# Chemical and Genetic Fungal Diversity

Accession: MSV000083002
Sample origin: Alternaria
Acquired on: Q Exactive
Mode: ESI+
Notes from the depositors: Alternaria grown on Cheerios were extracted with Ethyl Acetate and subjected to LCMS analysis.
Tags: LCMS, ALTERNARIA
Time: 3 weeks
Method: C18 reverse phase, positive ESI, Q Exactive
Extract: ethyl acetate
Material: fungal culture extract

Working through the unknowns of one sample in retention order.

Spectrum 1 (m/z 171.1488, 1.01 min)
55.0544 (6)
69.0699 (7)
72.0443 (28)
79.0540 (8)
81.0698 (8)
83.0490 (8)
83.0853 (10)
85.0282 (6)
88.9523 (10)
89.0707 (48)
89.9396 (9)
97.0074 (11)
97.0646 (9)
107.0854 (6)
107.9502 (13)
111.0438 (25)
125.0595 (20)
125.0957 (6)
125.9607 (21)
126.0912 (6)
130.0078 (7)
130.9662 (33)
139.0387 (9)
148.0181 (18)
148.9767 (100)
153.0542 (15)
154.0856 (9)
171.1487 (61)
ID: Best ion formula, uncertain: C9H19N2O+. Some main peaks are unassigned, so the spectrum may be mixed.

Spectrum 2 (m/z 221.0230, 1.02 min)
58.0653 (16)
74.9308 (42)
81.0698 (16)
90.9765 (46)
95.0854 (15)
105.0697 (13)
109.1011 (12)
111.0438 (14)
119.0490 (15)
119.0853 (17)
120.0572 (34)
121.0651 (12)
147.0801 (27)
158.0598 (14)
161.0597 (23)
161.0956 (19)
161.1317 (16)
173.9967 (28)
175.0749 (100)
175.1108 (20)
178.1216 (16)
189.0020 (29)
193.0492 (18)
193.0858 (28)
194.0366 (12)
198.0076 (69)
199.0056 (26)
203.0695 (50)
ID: Likely calcium adduct ion: CaC5H12N3O2Cl+. (p = 0.56)

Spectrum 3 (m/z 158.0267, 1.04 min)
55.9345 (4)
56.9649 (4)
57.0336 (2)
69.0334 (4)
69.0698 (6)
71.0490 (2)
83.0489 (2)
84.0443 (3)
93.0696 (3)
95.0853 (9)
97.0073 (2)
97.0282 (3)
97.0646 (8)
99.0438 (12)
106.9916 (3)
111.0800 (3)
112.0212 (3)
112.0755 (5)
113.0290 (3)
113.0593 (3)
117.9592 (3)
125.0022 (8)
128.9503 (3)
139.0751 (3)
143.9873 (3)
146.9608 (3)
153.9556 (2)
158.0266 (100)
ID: Best ion formula, uncertain: C6H8NO2S+. This spectrum alone may not be enough to confirm it.

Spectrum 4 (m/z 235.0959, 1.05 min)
119.0854 (4) <C9H11+>
129.0696 (4) <C10H9+>
151.0386 (5) <C8H7O3+ (loss of C5H8O)>
158.0723 (4)
161.0596 (4) <C10H9O2+ (loss of C3H6O2)>
161.0956 (21) <C11H13O+ (loss of C2H2O3)>
174.0670 (12) <C11H10O2+•>
175.0748 (40) <C11H11O2+ (loss of C2H4O2)>
179.1066 (4) <C11H15O2+ (loss of C2O2)>
185.0593 (16) <C12H9O2+ (loss of CH6O2)>
189.0548 (4) <C11H9O3+ (loss of C2H6O)>
189.0905 (46) <C12H13O2+ (loss of CH2O2)>
190.0934 (3)
191.0698 (48) <C11H11O3+ (loss of C2H4O)>
191.1054 (4) <C12H15O2+ (loss of CO2)>
193.0491 (62) <C10H9O4+ (loss of C3H6)>
193.0846 (4) <C11H13O3+ (loss of C2H2O)>
193.9295 (5)
194.0529 (3)
199.0751 (3) <C13H11O2+ (loss of 2 H2O)>
207.0647 (16) <C11H11O4+ (loss of C2H4)>
211.9405 (5)
217.0500 (9)
217.0840 (61)
217.0976 (83)
218.0879 (4)
218.1008 (4)
235.0967 (100) <C13H15O4+ (precursor)>
ID: C13H15O4+; most likely C13H14O4 as [M+H]+. No structure assigned. (p = 0.80)

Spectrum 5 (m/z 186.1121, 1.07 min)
57.0700 (100) <C4H9+>
67.0542 (14) <C5H7+>
69.0698 (5) <C5H9+>
70.0650 (70) <C4H8N+>
79.0541 (10) <C6H7+>
81.0697 (49) <C6H9+>
82.0731 (5)
84.9594 (5)
85.0282 (52) <C4H5O2+>
85.0646 (10) <C5H9O+>
93.0697 (14) <C7H9+ (loss of C2H7NO3)>
95.0853 (8) <C7H11+ (loss of C2H5NO3)>
97.0646 (4) <C6H9O+ (loss of C3H7NO2)>
102.0547 (77) <C4H8NO2+ (loss of C5H8O)>
102.0911 (87) <C5H12NO+ (loss of C4H4O2)>
107.0852 (5) <C8H11+ (loss of CH5NO3)>
109.1010 (5) <C8H13+ (loss of CH3NO3)>
116.0703 (22) <C5H10NO2+ (loss of C4H6O)>
121.1009 (43)
122.1042 (9)
123.0802 (9) <C8H11O+ (loss of CH5NO2)>
123.1165 (14)
125.0593 (7) <C7H9O2+ (loss of C2H7NO)>
126.0546 (4)
139.1114 (6)
140.0701 (38) <C7H10NO2+ (loss of C2H6O)>
149.0957 (10)
167.1062 (23)
ID: C9H16NO3+; most likely C9H15NO3 as [M+H]+. No structure assigned. (p = 0.87)

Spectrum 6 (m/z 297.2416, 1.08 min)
57.0700 (22) <C4H9+>
67.0542 (47) <C5H7+>
69.0697 (34) <C5H9+>
71.0854 (68) <C5H11+>
79.0542 (21) <C6H7+>
81.0697 (81) <C6H9+>
83.0853 (28) <C6H11+>
93.0699 (26) <C7H9+>
95.0853 (72) <C7H11+>
97.1011 (33) <C7H13+>
99.0802 (63) <C6H11O+>
107.0851 (30) <C8H11+>
109.1008 (41) <C8H13+>
121.1008 (28)
123.1166 (18) <C9H15+>
135.1165 (29) <C10H15+>
137.1322 (18) <C10H17+>
147.1164 (34) <C11H15+>
163.1478 (20) <C12H19+>
173.0541 (100)
183.1377 (18) <C11H19O2+>
205.0808 (21)
232.9273 (38)
235.0910 (36)
249.1064 (71)
250.9374 (24)
261.2204 (23) <C18H29O+ (loss of 2 H2O)>
279.2310 (81) <C18H31O2+ (loss of H2O)>
ID: Ion formula C18H33O3+; adduct and structure open. (p = 1.00)

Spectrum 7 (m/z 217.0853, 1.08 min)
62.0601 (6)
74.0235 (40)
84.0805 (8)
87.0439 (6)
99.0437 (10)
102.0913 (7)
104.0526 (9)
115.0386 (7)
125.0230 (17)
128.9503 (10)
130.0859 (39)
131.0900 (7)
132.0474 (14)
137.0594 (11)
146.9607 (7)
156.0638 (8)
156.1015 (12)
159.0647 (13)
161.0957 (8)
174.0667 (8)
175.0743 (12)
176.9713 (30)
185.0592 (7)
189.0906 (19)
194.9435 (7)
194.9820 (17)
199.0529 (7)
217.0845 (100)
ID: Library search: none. No confident formula. Neutral losses: CO to 189.0906, CH4O to 185.0592, C2H2O to 175.0743. Fragments with one fitting formula: 156.1015 C8H14NO2+, 137.0594 C8H9O2+, 125.0230 C6H5O3+, 102.0913 C5H12NO+, 99.0437 C5H7O2+, 87.0439 C4H7O2+, 84.0805 C5H10N+, 62.0601 C2H8NO+.

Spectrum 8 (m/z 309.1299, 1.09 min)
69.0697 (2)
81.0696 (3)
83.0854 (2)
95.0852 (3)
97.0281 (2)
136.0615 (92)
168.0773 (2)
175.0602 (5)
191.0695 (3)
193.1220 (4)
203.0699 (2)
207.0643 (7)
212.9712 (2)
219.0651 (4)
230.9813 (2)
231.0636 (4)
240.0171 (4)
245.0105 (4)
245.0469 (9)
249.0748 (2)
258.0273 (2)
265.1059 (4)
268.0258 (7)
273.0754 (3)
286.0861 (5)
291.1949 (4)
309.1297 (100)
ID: Best ion formula, uncertain: C14H22NaO6+. A better scan would help confirm this.

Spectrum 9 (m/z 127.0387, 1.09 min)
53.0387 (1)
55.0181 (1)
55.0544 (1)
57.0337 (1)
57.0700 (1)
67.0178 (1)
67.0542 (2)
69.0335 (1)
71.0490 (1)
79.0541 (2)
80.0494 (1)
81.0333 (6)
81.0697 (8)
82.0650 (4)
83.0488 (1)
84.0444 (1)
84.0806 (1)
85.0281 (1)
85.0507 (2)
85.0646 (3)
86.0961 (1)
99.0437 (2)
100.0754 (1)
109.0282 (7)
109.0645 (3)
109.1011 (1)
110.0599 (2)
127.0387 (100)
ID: Ion formula C6H7O3+; adduct and structure open.

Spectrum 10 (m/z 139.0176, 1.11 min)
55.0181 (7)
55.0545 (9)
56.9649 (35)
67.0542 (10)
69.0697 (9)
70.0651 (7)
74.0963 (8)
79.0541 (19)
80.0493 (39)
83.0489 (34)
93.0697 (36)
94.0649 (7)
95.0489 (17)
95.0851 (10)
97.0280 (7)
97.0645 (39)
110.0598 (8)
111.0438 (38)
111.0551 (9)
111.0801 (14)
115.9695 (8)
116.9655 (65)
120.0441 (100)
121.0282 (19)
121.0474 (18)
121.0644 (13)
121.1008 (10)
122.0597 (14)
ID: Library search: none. No confident formula. Fragments with one fitting formula: 55.0545 C4H7+.

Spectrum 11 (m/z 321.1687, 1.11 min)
95.0488 (30) <C6H7O+>
121.1008 (37)
123.0437 (49) <C7H7O2+>
141.0545 (27) <C7H9O3+>
145.1008 (35) <C11H13+>
149.0594 (26) <C9H9O2+>
161.0954 (27) <C11H13O+>
163.1113 (100) <C11H15O+>
175.1111 (16) <C12H15O+>
176.0699 (13)
181.1221 (37) <C11H17O2+>
225.1270 (25) <C16H17O+ (loss of C2H8O4)>
226.0384 (34)
239.1423 (26) <C17H19O+ (loss of CH6O4)>
243.0650 (24)
247.0590 (26)
252.0184 (14)
256.9917 (36)
257.0787 (28)
257.1532 (31) <C17H21O2+ (loss of CH2O2 + H2O)>
261.0748 (46)
267.1371 (63) <C18H19O2+ (loss of 3 H2O)>
270.0280 (24)
273.0184 (57)
285.0181 (34)
285.1471 (49) <C18H21O3+ (loss of 2 H2O)>
303.1591 (54) <C18H23O4+ (loss of H2O)>
321.1693 (58) <C18H25O5+ (precursor)>
ID: C18H25O5+; most likely C18H24O5 as [M+H]+. No structure assigned. (p = 0.76)

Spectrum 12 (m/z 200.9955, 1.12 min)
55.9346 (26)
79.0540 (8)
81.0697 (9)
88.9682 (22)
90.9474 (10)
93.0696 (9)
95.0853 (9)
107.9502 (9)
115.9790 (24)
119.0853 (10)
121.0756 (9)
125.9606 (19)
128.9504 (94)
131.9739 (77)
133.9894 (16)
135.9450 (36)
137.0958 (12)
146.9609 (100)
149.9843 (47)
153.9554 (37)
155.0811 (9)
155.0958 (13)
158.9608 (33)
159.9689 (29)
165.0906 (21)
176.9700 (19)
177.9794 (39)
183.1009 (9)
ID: Reads as inorganic or metal-containing ion. (p = 0.80)

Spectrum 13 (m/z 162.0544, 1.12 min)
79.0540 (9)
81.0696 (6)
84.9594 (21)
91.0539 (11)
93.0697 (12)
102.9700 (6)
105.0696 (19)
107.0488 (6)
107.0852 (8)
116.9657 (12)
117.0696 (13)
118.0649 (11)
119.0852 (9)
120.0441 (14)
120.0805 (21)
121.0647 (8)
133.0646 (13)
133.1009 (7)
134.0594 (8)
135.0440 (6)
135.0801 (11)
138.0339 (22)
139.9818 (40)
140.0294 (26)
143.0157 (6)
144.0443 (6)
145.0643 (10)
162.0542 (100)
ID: Best ion formula, uncertain: C9H8NO2+. Some main peaks are unassigned, so the spectrum may be mixed.

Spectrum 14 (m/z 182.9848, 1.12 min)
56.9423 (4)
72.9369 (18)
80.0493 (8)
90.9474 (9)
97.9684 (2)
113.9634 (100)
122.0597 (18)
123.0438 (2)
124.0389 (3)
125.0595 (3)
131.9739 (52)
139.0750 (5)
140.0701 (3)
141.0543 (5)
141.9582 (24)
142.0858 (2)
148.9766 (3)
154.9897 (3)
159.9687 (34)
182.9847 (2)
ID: Reads as inorganic or metal-containing ion. (p = 0.80)

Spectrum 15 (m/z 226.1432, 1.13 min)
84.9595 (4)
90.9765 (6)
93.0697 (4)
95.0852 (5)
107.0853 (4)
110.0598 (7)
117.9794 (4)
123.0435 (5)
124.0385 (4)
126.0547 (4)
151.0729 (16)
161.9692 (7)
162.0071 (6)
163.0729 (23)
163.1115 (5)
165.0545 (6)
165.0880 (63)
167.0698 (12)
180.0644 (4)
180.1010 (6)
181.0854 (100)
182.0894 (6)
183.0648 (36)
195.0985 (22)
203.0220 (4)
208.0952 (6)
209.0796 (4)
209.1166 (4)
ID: Best ion formula, uncertain: C12H20NO3+. Some main peaks are unassigned, so the spectrum may be mixed.

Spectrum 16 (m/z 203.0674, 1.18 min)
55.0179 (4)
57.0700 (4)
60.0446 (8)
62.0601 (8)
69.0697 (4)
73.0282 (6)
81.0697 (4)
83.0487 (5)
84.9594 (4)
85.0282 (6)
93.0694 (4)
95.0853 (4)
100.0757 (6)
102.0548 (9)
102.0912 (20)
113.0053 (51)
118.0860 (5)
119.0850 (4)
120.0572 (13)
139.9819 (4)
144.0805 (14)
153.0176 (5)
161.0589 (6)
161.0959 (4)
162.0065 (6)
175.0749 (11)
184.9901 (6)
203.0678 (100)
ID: Best ion formula, uncertain: C10H12NaO3+. A better scan would help confirm this.

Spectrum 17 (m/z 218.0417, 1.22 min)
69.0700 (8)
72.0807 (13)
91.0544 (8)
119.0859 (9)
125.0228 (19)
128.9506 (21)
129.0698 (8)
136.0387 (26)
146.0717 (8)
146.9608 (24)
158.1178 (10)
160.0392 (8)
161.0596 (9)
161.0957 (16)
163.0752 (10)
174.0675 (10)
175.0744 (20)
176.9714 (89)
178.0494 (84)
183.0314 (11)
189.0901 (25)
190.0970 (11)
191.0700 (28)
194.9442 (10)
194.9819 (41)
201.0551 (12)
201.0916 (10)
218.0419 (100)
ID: C9H9NNaO4+; most likely C9H9NO4 as [M+Na]+. No structure assigned.

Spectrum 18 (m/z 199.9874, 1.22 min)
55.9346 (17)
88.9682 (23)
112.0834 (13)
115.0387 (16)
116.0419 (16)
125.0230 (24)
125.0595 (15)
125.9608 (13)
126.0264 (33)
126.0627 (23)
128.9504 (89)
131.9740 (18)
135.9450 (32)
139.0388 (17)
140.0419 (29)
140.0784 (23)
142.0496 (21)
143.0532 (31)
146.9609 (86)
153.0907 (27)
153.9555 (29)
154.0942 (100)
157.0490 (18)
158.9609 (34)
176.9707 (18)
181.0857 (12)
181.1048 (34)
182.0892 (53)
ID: Likely iron adduct ion: FeC5H8N2O3+. A better scan would help confirm this. (p = 0.93)

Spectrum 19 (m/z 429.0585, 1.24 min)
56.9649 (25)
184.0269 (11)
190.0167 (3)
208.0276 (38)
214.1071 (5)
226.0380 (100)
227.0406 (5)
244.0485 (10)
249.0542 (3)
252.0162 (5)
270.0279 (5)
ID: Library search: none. Tentative formulas, best first: C19H14ClN4O6+ (score 0.13, explains 75%).
